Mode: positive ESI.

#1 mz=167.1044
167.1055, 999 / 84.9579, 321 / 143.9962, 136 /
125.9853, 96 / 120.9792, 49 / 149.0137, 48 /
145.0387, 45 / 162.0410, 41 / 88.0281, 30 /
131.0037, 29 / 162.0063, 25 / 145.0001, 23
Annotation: The ion is C8H16NaO2+. Another ion of the same compound would help confirm this. tR 3.9 min.

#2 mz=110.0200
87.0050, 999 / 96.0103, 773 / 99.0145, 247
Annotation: Probably not a sample metabolite as such: magnesium adduct ion, MgC2H7O2Na+. This scan alone may not settle the call. Estimated probability 0.71. tR 3.7 min.

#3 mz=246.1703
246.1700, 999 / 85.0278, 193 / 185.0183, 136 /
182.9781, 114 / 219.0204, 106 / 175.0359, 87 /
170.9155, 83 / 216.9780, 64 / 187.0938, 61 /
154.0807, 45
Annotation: Best ion formula, uncertain: C12H24NO4+. tR 3.1 min.

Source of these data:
Source: Mus musculus
Instrument: maXis
Preparation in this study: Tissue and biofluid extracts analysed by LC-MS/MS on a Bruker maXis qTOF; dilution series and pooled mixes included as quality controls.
Sample metadata: material: fetal liver
Dataset: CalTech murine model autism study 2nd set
